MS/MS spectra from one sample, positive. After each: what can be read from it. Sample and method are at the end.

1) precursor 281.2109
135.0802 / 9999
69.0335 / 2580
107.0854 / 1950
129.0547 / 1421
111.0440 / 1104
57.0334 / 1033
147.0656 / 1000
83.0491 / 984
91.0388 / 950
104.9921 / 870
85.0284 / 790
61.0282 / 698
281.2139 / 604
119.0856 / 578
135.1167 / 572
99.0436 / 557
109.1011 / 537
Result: Ion formula probably C17H29O3+. The spectrum may be mixed. It comes off at 55 s. Energy setting: 30.
Ranked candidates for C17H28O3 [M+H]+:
- Dihydropanaxacol, CCCCCCCC(O)C(O)CC#CC#CC(O)CC (12%)
- something else (88%)
Assigned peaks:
- 57.0334 C3H5O+
- 61.0282 C2H5O2+
- 69.0335 C4H5O+
- 83.0491 C5H7O+
- 85.0284 C4H5O2+
- 91.0388 C3H7O3+
- 99.0436 C5H7O2+
- 107.0854 C8H11+
- 109.1011 C8H13+
- 111.0440 C6H7O2+
- 119.0856 C9H11+
- 129.0547 C6H9O3+
- 135.0802 C9H11O+
- 135.1167 C10H15+
- 281.2139 precursor

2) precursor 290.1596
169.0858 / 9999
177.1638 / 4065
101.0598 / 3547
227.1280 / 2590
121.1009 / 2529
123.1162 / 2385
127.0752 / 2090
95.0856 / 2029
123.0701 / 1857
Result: Likely formula C13H20O6 ([M+NH4]+, ion C13H24NO6+). A better scan would help confirm this. The spectrum may be mixed. It comes off at 55 s. Energy setting: 30.
Assigned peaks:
- 95.0856 C7H11+
- 101.0598 C5H9O2+
- 121.1009 C9H13+
- 123.1162 C9H15+
- 127.0752 C7H11O2+
- 169.0858 C9H13O3+
- 227.1280 C12H19O4+ (loss of CH5NO2)

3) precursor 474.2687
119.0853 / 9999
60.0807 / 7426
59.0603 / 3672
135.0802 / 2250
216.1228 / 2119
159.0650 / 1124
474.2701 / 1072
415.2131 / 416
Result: By mass alone: 159.0650 C7H11O4+, 135.0802 C9H11O+, 119.0853 C9H11+, 60.0807 C3H10N+, 59.0603 C2H7N2+. Candidate ion formulas, none certain: C22H37N5NaO5+ (95% of fragment height). The spectrum may be mixed. It comes off at 56 s. Energy setting: 30.

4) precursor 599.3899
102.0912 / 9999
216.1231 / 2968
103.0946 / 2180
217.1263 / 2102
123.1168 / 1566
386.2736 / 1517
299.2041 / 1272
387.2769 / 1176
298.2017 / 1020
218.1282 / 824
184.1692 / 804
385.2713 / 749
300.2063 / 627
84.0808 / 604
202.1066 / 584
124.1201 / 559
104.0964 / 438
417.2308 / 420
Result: By mass alone: 123.1168 C9H15+, 102.0912 C5H12NO+, 84.0808 C5H10N+. It comes off at 56 s. Energy setting: 30.

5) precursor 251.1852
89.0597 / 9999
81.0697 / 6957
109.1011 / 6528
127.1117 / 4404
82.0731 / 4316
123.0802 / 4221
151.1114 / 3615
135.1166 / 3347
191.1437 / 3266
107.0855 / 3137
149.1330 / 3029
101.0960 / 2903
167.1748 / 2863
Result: Likely formula C12H26O5 ([M+H]+, ion C12H27O5+). The spectrum may be mixed. It comes off at 56 s. Energy setting: 30.
Assigned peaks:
- 81.0697 C6H9+
- 89.0597 C4H9O2+
- 101.0960 C6H13O+
- 107.0855 C8H11+
- 109.1011 C8H13+
- 123.0802 C8H11O+
- 127.1117 C8H15O+
- 135.1166 C10H15+
- 149.1330 C11H17+
- 151.1114 C10H15O+

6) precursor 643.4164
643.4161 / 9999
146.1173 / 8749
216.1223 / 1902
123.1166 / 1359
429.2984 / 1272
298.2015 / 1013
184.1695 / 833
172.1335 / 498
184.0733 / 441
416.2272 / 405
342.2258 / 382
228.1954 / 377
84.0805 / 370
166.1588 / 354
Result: Ion formula probably C33H59N2O10+. It comes off at 56 s. Energy setting: 30.
Assigned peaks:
- 84.0805 C5H10N+
- 123.1166 C9H15+
- 146.1173 C7H16NO2+
- 166.1588 C11H20N+
- 172.1335 C9H18NO2+
- 184.1695 C11H22NO+
- 216.1223 C10H18NO4+
- 228.1954 C13H26NO2+
- 298.2015 C16H28NO4+
- 416.2272 C20H34NO8+
- 643.4161 precursor

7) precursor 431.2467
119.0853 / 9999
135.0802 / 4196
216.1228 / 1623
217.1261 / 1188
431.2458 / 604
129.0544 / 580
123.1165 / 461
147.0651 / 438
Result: [M+H]+ of C21H35NO8, probably COC(=O)CCC(=O)OCCN1C(C)(C)CC(OC(=O)CCC(=O)OC)CC1(C)C. The selected precursor is its M+1 isotope peak. It comes off at 56 s. Energy setting: 30.

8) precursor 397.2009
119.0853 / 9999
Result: Ion formula probably C24H29O5+. It comes off at 56 s. Energy setting: 30.
Assigned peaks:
- 119.0853 C9H11+

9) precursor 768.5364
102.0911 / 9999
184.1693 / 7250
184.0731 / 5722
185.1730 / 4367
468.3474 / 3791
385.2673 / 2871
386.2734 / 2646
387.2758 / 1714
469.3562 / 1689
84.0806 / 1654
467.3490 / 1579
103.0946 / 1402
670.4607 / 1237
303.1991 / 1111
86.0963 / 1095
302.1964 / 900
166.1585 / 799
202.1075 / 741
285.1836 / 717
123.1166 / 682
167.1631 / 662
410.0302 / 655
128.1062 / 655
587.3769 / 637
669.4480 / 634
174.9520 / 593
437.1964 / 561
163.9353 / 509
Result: By mass alone: 166.1585 C11H20N+, 123.1166 C9H15+, 102.0911 C5H12NO+, 86.0963 C5H12N+, 84.0806 C5H10N+. It comes off at 56 s. Energy setting: 30.

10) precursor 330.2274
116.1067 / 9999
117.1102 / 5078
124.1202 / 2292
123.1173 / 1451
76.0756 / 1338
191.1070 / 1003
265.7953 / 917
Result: Ion formula probably C17H32NO5+. It comes off at 56 s. Energy setting: 30.
Assigned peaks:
- 76.0756 C3H10NO+
- 116.1067 C6H14NO+
- 123.1173 C9H15+

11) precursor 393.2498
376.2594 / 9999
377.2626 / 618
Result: Ion formula C20H33N4O4+; adduct and structure open. A better scan would help confirm this. Some main peaks are unassigned, so the spectrum may be mixed. The spectrum may be mixed. It comes off at 56 s. Energy setting: 30.

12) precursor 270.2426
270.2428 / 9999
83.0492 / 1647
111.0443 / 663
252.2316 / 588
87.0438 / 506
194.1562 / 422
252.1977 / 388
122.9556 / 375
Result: Ion formula probably C16H32NO2+. The spectrum may be mixed. It comes off at 56 s. Energy setting: 30.
Assigned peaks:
- 83.0492 C5H7O+
- 87.0438 C4H7O2+
- 111.0443 C6H7O2+
- 252.2316 C16H30NO+ (loss of H2O)
- 270.2428 precursor

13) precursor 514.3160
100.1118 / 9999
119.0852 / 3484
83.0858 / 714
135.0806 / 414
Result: Ion formula probably C30H44NO6+. It comes off at 57 s. Energy setting: 30.
Assigned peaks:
- 83.0858 C6H11+
- 100.1118 C6H14N+
- 119.0852 C9H11+
- 135.0806 C9H11O+

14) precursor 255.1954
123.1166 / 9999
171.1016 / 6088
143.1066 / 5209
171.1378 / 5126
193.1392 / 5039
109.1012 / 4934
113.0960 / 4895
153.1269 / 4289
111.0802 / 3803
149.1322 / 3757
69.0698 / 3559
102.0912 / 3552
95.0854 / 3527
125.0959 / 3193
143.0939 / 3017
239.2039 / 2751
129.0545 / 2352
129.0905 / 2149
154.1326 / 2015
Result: Likely formula C15H26O3 ([M+H]+, ion C15H27O3+). The spectrum may be mixed. It comes off at 57 s. Energy setting: 30.
Assigned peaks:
- 69.0698 C5H9+
- 95.0854 C7H11+
- 109.1012 C8H13+
- 111.0802 C7H11O+
- 113.0960 C7H13O+
- 123.1166 C9H15+
- 125.0959 C8H13O+
- 129.0545 C6H9O3+
- 129.0905 C7H13O2+
- 143.1066 C8H15O2+
- 149.1322 C11H17+
- 153.1269 C10H17O+
- 171.1016 C9H15O3+ (loss of C6H12)
- 171.1378 C10H19O2+ (loss of C5H8O)

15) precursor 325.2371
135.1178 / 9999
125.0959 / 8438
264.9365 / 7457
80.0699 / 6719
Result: Ion formula C19H33O4+; adduct and structure open. A better scan would help confirm this. The spectrum may be mixed. It comes off at 57 s. Energy setting: 30.

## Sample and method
Mass spectrometer: Thermo Orbitrap ID-X Tribrid
This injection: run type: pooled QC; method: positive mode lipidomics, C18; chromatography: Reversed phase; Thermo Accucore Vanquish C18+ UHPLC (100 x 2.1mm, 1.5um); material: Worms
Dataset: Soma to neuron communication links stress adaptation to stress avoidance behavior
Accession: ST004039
